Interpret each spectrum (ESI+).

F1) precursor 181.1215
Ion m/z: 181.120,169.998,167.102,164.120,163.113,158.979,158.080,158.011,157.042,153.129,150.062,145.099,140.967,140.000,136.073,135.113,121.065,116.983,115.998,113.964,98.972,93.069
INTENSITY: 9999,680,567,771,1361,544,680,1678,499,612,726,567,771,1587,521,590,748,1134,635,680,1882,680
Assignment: C11H17O2+; most likely C11H16O2 as [M+H]+. No structure assigned. Retention time: 364 s.

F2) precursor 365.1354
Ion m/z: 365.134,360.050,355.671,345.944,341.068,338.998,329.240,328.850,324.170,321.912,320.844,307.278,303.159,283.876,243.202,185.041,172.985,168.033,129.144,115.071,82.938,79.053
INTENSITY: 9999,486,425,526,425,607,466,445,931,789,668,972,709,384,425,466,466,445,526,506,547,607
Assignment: Tentative composition C20H22NaO5+. Another ion of the same compound would help confirm this. Retention time: 526 s.

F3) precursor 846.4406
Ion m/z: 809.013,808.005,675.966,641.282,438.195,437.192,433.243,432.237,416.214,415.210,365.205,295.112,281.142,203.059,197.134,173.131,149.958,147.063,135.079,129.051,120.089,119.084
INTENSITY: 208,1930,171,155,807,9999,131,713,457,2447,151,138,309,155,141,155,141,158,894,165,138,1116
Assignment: Tentative composition C48H64NO12+. Another ion of the same compound would help confirm this. Estimated probability 0.77. Retention time: 452 s.
Peak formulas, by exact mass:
119.084 C9H11+
135.079 C9H11O+
415.210 C24H31O6+
432.237 C24H34NO6+
437.192 C26H29O6+

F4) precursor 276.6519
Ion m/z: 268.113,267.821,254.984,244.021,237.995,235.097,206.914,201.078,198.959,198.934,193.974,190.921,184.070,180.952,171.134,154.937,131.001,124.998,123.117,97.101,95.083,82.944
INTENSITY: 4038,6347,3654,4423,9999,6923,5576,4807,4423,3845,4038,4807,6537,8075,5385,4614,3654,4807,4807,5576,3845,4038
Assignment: No confident formula. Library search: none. Retention time: 507 s.

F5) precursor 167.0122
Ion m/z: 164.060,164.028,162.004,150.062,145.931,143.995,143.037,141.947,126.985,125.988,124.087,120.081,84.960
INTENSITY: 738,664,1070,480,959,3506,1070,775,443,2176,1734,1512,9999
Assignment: Likely inorganic or metal-containing ion. Estimated probability 0.80. Retention time: 468 s.

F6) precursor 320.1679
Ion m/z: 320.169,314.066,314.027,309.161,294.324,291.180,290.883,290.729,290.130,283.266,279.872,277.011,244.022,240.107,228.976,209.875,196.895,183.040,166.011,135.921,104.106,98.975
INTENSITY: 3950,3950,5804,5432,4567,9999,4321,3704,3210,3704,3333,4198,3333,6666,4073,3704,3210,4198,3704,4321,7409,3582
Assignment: No confident formula. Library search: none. Retention time: 554 s.

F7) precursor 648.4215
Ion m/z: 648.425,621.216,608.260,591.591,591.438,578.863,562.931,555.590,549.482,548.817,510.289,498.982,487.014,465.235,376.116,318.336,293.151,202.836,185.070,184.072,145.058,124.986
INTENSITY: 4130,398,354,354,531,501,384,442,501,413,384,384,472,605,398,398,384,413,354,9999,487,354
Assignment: Tentative composition C33H63NO9P+. Class: Glycerophospholipids. Estimated probability 0.59. Retention time: 549 s.
Peak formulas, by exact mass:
184.072 C5H15NO4P+
648.425 precursor

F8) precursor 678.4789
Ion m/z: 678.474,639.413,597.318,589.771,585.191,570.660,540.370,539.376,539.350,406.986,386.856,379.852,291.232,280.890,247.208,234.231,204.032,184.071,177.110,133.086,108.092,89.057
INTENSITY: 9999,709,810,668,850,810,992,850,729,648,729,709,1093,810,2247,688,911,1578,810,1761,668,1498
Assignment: No confident formula. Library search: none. Retention time: 553 s.

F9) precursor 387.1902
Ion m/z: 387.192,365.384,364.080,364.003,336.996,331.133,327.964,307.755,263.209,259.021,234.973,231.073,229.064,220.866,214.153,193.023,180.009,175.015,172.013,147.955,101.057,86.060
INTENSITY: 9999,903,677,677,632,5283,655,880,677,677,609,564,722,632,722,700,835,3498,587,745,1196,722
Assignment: Tentative composition C21H27N2O5+. Retention time: 445 s.

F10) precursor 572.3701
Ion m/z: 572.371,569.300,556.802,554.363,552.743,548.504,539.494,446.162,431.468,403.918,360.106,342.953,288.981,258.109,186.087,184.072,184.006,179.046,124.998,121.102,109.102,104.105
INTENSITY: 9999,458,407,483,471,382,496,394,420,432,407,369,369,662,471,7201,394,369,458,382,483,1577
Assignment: C30H55NO7P+; most likely C30H54NO7P as [M+H]+. No structure assigned. Estimated probability 0.86. Retention time: 528 s.
Peak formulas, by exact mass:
124.998 C2H6O4P+
179.046 C6H12O4P+
184.072 C5H15NO4P+
186.087 C5H17NO4P+
258.109 C8H21NO6P+
572.371 precursor

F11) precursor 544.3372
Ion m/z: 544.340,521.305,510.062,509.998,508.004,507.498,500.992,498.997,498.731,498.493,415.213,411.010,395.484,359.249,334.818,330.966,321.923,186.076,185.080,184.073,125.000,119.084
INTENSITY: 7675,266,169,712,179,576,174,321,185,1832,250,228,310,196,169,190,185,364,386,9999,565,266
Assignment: A weak lead: LPC 20:4, C28H50NO7P, [M+H]+. A better scan would help confirm this. Estimated probability 0.60. Retention time: 487 s.
Peak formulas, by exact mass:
125.000 C2H6O4P+
184.073 C5H15NO4P+
544.340 precursor

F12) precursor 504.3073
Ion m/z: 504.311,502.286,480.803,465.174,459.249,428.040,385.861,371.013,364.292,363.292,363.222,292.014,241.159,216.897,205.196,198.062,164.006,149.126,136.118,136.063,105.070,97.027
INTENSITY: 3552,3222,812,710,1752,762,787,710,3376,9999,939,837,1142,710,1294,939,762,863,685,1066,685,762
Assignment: Tentative composition C25H47NO7P+. A better scan would help confirm this. Retention time: 511 s.

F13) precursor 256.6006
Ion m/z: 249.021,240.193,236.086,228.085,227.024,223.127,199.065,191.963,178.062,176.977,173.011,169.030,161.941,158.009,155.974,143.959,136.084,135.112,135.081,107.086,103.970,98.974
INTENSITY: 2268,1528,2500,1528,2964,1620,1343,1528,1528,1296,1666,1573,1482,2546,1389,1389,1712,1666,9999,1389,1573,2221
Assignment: No confident formula. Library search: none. Retention time: 451 s.

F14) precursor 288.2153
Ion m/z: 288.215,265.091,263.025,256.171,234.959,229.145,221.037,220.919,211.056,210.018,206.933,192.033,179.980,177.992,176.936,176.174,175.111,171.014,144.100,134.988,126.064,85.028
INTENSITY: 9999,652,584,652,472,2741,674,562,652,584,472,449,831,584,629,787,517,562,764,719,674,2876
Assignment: Tentative composition C15H30NO4+. Retention time: 325 s.

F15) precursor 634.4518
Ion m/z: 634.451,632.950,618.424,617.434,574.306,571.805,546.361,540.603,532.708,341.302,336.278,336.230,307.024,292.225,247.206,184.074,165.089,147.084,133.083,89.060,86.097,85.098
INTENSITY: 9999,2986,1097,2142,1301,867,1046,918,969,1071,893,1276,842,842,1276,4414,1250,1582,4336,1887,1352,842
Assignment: No confident formula. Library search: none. Retention time: 553 s.

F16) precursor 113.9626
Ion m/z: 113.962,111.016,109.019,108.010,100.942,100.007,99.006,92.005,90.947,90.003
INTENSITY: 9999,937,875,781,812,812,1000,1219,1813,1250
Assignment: Reads as iron adduct ion (FeC2H4NO+). Estimated probability 0.97. Retention time: 534 s.

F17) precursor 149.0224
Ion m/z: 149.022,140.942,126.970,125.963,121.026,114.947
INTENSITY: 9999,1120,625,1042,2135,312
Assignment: Tentative composition C8H5O3+. A better scan would help confirm this. Retention time: 542 s.

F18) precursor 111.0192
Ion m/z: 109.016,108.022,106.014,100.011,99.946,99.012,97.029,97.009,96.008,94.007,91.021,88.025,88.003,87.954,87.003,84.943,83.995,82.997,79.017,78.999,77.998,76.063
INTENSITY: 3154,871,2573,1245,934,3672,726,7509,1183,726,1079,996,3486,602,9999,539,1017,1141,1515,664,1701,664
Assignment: No confident formula. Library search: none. Retention time: 504 s.

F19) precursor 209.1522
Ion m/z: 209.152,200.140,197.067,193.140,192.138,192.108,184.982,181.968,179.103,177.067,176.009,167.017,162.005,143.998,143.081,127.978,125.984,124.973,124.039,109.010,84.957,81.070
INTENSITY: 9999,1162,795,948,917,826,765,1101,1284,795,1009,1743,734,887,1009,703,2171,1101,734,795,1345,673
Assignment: No confident formula. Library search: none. Retention time: 416 s.

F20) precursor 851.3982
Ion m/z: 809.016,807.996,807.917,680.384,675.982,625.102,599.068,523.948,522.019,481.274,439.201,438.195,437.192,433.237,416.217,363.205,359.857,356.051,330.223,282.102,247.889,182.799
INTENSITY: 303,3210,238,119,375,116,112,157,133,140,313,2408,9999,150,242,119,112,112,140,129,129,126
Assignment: Tentative composition C48H60NaO12+. Estimated probability 0.79. Retention time: 453 s.

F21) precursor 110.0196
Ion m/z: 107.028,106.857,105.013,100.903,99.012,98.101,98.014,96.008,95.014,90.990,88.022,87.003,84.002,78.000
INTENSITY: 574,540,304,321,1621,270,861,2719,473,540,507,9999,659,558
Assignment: Reads as magnesium adduct ion (MgC2H7O2Na+). A better scan would help confirm this. Estimated probability 0.79. Retention time: 420 s.

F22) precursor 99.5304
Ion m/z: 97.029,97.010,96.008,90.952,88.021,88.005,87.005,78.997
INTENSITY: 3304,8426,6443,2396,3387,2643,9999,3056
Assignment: No confident formula. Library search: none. Retention time: 364 s.

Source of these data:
Source: Mus musculus
Mass spectrometer: maXis
Health: autism spectrum disorder model
Study: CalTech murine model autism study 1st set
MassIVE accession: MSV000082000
